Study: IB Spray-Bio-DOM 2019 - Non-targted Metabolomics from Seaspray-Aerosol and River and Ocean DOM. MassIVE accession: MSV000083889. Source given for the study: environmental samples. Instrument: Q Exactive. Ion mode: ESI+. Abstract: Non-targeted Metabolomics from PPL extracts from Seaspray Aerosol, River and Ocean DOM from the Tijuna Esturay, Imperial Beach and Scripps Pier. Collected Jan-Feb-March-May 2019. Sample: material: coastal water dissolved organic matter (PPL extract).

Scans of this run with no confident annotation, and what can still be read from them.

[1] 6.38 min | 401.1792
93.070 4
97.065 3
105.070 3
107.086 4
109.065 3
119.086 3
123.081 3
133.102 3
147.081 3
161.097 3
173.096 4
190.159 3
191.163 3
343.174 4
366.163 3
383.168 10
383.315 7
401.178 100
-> Tentative composition C17H30NaO9+. This ion alone may not settle the call. Estimated probability 0.63.
Annotated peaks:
  401.178 C17H30NaO9+ (precursor)
  383.168 C17H28NaO8+ (H2O lost)
  343.174 C15H28NaO7+ (C2H2O2 lost)
  173.096 C12H13O+
  161.097 C11H13O+
  147.081 C10H11O+
  133.102 C10H13+
  123.081 C8H11O+
  119.086 C9H11+
  109.065 C7H9O+
  107.086 C8H11+
  105.070 C8H9+
  97.065 C6H9O+
  93.070 C7H9+

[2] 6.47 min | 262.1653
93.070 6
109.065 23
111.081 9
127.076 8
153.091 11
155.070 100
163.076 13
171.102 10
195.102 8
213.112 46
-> Ion C12H24NO5+, likely [M+NH4]+ of C12H20O5; structure open. Some main peaks are unassigned, so the spectrum may be mixed.

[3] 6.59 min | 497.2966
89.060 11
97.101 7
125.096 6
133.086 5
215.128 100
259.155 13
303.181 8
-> Ion C23H45O11+, likely [M+H]+ of C23H44O11; structure open. Estimated probability 0.86.
Ranked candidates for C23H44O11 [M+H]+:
  0.08 O=C(CCCCCCCC(=O)OCCOCCOCCOCCO)OCCOCCOCCO (in silico)
  0.05 O=C(O)CCCCCCCC(=O)OCCOCCOCCOCCOCCOCCOCCO (in silico)
  0.87 something else
Annotated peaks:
  303.181 C15H27O6+ (C8H18O5 lost)
  259.155 C13H23O5+
  215.128 C11H19O4+
  133.086 C6H13O3+
  125.096 C8H13O+
  97.101 C7H13+
  89.060 C4H9O2+

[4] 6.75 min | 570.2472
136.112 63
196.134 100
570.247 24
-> Small ions: 136.112 C9H14N+. Candidate ion formulas, none certain: C27H41NO10P+ (score 0.24, explains 97%).

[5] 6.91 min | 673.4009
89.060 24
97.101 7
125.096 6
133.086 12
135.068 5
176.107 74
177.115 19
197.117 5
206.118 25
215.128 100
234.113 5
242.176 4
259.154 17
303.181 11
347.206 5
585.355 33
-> Ion C31H61O15+, likely [M+H]+ of C31H60O15; structure open. Estimated probability 0.90.
Ranked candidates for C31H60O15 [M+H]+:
  0.18 O=C(O)CCCCCCCC(=O)OCCOCCOCCOCCOCCOCCOCCOCCOCCOCCOCCO (in silico)
  0.82 something else
Annotated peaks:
  303.181 C15H27O6+
  259.154 C13H23O5+
  215.128 C11H19O4+
  197.117 C11H17O3+
  133.086 C6H13O3+
  125.096 C8H13O+
  97.101 C7H13+
  89.060 C4H9O2+

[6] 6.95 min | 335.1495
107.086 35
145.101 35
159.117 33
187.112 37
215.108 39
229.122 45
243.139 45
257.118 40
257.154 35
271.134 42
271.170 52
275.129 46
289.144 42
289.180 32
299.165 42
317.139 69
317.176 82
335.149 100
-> Ion C18H23O6+, likely [M+H]+ of C18H22O6; structure open. Estimated probability 0.72.
Annotated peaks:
  335.149 C18H23O6+ (precursor)
  317.139 C18H21O5+ (H2O lost)
  289.144 C17H21O4+ (CH2O2 lost)
  275.129 C16H19O4+ (C2H4O2 lost)
  271.134 C17H19O3+ (CH2O2 + H2O lost)
  257.154 C17H21O2+ (CH2O4 lost)
  257.118 C16H17O3+ (C2H6O3 lost)
  243.139 C16H19O2+ (C2H4O4 lost)
  187.112 C13H15O+ (C5H8O5 lost)
  159.117 C12H15+ (C6H8O6 lost)
  145.101 C11H13+ (C7H10O6 lost)
  107.086 C8H11+

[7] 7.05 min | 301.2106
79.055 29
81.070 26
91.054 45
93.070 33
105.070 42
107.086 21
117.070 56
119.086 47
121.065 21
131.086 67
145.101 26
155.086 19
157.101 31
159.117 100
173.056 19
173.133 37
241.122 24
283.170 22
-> Small ions: 173.056 C6H9N2O4+, 107.086 C8H11+, 93.070 C7H9+, 91.054 C7H7+, 81.070 C6H9+, 79.055 C6H7+.

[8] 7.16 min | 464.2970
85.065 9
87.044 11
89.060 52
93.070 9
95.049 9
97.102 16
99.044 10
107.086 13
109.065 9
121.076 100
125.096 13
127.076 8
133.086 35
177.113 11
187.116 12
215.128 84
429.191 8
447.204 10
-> Small ions: 133.086 C6H13O3+, 127.076 C7H11O2+, 125.096 C8H13O+, 109.065 C7H9O+, 107.086 C8H11+, 99.044 C5H7O2+, 97.102 C7H13+, 95.049 C6H7O+, 93.070 C7H9+, 89.060 C4H9O2+, 87.044 C4H7O2+, 85.065 C5H9O+.

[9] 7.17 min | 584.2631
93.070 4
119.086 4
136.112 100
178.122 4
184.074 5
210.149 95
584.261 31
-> Small ions: 136.112 C9H14N+. Candidate ion formulas, none certain: C33H39NNaO7+ (score 0.10, explains 93%).

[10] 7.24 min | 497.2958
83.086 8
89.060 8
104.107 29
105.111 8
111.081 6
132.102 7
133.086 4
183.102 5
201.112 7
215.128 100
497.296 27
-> Small ions: 132.102 C6H14NO2+, 111.081 C7H11O+, 104.107 C5H14NO+, 89.060 C4H9O2+, 83.086 C6H11+.

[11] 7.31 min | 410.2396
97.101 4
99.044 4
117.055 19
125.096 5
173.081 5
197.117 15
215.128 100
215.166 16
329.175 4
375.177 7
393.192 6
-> Ion C18H36NO9+, likely [M+NH4]+ of C18H32O9; structure open. Estimated probability 0.89.
Annotated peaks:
  215.128 C11H19O4+ (C7H17NO5 lost)
  197.117 C11H17O3+
  173.081 C8H13O4+
  125.096 C8H13O+
  117.055 C5H9O3+
  99.044 C5H7O2+
  97.101 C7H13+

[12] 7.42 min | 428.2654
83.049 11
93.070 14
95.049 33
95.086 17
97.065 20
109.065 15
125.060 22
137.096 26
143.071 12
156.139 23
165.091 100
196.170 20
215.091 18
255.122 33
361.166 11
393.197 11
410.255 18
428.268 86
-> Tentative composition C22H38NO7+. Estimated probability 0.76.
Annotated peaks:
  428.268 C22H38NO7+ (precursor)
  410.255 C22H36NO6+ (H2O lost)
  196.170 C12H22NO+
  165.091 C10H13O2+
  156.139 C9H18NO+
  143.071 C7H11O3+
  137.096 C9H13O+
  125.060 C7H9O2+
  109.065 C7H9O+
  97.065 C6H9O+
  95.086 C7H11+
  95.049 C6H7O+
  93.070 C7H9+
  83.049 C5H7O+

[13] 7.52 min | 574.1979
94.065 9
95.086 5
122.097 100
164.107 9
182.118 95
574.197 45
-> Candidate ion formulas, none certain: C21H36NO17+ (score 0.79, explains 96%); C34H28N3O6+ (score 0.17, explains 96%). If C21H36NO17+: fragments: 182.118 C10H16NO2+, 164.107 C10H14NO+, 122.097 C8H12N+, 95.086 C7H11+, 94.065 C6H8N+.

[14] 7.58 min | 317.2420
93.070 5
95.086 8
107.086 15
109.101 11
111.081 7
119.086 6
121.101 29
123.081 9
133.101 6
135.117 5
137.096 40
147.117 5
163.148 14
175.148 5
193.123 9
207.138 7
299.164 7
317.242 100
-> Small ions: 111.081 C7H11O+, 109.101 C8H13+, 107.086 C8H11+, 95.086 C7H11+, 93.070 C7H9+.

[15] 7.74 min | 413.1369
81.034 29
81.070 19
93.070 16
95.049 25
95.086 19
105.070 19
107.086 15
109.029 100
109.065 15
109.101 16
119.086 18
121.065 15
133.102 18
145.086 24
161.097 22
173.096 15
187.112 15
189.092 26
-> Candidate ion formulas, none certain: C19H26O8P+ (score 0.70, explains 100%); C20H26ClO7+ (score 0.12, explains 100%). Top candidate: [M+H]+ of C19H25O8P. If C19H26O8P+: peaks explained: 189.092 C12H13O2+, 187.112 C13H15O+, 173.096 C12H13O+, 161.097 C11H13O+, 145.086 C7H13O3+, 133.102 C10H13+, 121.065 C8H9O+, 119.086 C9H11+, 109.101 C8H13+, 109.065 C7H9O+, 109.029 C6H5O2+, 107.086 C8H11+, 105.070 C8H9+, 95.086 C7H11+, 95.049 C6H7O+, 93.070 C7H9+, 81.070 C6H9+, 81.034 C5H5O+.

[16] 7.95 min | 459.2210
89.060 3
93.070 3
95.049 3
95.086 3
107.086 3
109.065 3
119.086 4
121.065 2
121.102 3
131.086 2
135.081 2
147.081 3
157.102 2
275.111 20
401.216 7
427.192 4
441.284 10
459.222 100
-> Tentative composition C20H36NaO10+. This spectrum alone may not be enough to confirm it. Estimated probability 0.54.
Annotated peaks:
  459.222 C20H36NaO10+ (precursor)
  401.216 C18H34NaO8+ (C2H2O2 lost)
  275.111 C10H20NaO7+ (C10H16O3 lost)
  157.102 C12H13+
  147.081 C10H11O+
  135.081 C9H11O+
  131.086 C10H11+
  121.102 C9H13+
  121.065 C8H9O+
  119.086 C9H11+
  109.065 C7H9O+
  107.086 C8H11+
  95.086 C7H11+
  95.049 C6H7O+
  93.070 C7H9+
  89.060 C4H9O2+

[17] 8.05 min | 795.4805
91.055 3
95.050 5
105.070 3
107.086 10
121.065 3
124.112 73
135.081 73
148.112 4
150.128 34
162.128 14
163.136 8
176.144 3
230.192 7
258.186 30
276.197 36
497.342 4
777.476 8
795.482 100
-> Small ions: 162.128 C11H16N+, 150.128 C10H16N+, 148.112 C10H14N+, 135.081 C9H11O+, 124.112 C8H14N+, 107.086 C8H11+, 95.050 C6H7O+.

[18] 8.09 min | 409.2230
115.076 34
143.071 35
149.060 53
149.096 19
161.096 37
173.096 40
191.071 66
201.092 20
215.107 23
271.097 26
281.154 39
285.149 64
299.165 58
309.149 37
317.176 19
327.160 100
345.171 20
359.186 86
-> Ion C22H33O7+, likely [M+H]+ of C22H32O7; structure open. Estimated probability 0.88.
Annotated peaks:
  359.186 C21H27O5+ (CH6O2 lost)
  345.171 C20H25O5+ (C2H8O2 lost)
  327.160 C20H23O4+ (C2H10O3 lost)
  317.176 C19H25O4+ (C3H8O3 lost)
  309.149 C20H21O3+ (C2H12O4 lost)
  299.165 C19H23O3+ (C3H10O4 lost)
  281.154 C19H21O2+ (C3H12O5 lost)
  215.107 C14H15O2+ (C8H18O5 lost)
  201.092 C13H13O2+
  191.071 C11H11O3+
  173.096 C12H13O+
  161.096 C11H13O+
  149.096 C10H13O+
  149.060 C9H9O2+
  143.071 C7H11O3+
  115.076 C6H11O2+

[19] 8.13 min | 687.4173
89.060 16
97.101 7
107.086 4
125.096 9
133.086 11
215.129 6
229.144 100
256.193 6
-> Tentative composition C32H63O15+. Estimated probability 0.80.
Annotated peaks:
  229.144 C12H21O4+
  215.129 C11H19O4+
  133.086 C6H13O3+
  125.096 C8H13O+
  107.086 C8H11+
  97.101 C7H13+
  89.060 C4H9O2+

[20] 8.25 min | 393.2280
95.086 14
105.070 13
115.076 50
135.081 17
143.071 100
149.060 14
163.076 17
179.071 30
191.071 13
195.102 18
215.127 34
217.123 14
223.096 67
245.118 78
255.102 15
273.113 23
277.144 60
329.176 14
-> Tentative composition C22H33O6+. Estimated probability 0.89.
Annotated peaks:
  329.176 C20H25O4+ (C2H8O2 lost)
  277.144 C16H21O4+ (C6H12O2 lost)
  245.118 C15H17O3+ (C7H16O3 lost)
  223.096 C12H15O4+ (C10H18O2 lost)
  217.123 C14H17O2+ (C8H16O4 lost)
  215.127 C11H19O4+ (C11H14O2 lost)
  195.102 C11H15O3+ (C11H18O3 lost)
  191.071 C11H11O3+
  179.071 C10H11O3+
  163.076 C10H11O2+
  149.060 C9H9O2+
  143.071 C7H11O3+
  135.081 C9H11O+
  115.076 C6H11O2+
  105.070 C8H9+
  95.086 C7H11+

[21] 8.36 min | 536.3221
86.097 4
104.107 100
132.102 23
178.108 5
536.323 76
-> Small ions: 132.102 C6H14NO2+, 104.107 C5H14NO+. Candidate ion formulas, none certain: C29H46NO8+ (score 0.78, explains 100%).

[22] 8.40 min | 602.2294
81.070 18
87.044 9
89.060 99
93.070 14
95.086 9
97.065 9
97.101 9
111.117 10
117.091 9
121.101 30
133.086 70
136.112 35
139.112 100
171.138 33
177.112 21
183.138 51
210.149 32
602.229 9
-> Candidate ion formulas, none certain: C23H40NO17+ (score 0.82, explains 98%). If C23H40NO17+: assigned ions: 210.149 C12H20NO2+, 183.138 C11H19O2+, 177.112 C8H17O4+, 171.138 C10H19O2+, 139.112 C9H15O+, 136.112 C9H14N+, 133.086 C6H13O3+, 121.101 C9H13+, 117.091 C6H13O2+, 111.117 C8H15+, 97.101 C7H13+, 97.065 C6H9O+, 95.086 C7H11+, 93.070 C7H9+, 89.060 C4H9O2+, 87.044 C4H7O2+, 81.070 C6H9+.

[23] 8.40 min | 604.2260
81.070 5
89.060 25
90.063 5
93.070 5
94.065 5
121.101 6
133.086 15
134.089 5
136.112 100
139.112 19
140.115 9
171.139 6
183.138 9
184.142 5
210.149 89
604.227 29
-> Small ions: 171.139 C10H19O2+, 139.112 C9H15O+, 136.112 C9H14N+, 133.086 C6H13O3+, 121.101 C9H13+, 93.070 C7H9+, 89.060 C4H9O2+, 81.070 C6H9+. Candidate ion formulas, none certain: C26H38NO15+ (score 0.32, explains 80%).

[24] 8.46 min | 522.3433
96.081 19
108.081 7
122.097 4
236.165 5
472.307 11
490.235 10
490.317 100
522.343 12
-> Neutral losses: CH4O to 490.317. Candidate ion formulas, none certain: C29H48NO7+ (score 0.83, explains 93%). If C29H48NO7+: fragment formulas: 490.317 C28H44NO6+, 472.307 C28H42NO5+, 236.165 C14H22NO2+, 122.097 C8H12N+, 108.081 C7H10N+, 96.081 C6H10N+.

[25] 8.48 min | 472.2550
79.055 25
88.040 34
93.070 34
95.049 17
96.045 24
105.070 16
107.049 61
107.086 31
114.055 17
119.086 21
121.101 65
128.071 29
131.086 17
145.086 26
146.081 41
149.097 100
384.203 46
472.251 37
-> Tentative composition C23H38NO9+. Estimated probability 0.77.
Annotated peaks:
  472.251 C23H38NO9+ (precursor)
  384.203 C19H30NO7+ (C4H8O2 lost)
  149.097 C10H13O+
  146.081 C6H12NO3+
  145.086 C7H13O3+
  131.086 C10H11+
  128.071 C6H10NO2+
  121.101 C9H13+
  119.086 C9H11+
  114.055 C5H8NO2+
  107.086 C8H11+
  107.049 C7H7O+
  105.070 C8H9+
  96.045 C5H6NO+
  95.049 C6H7O+
  93.070 C7H9+
  88.040 C3H6NO2+
  79.055 C6H7+
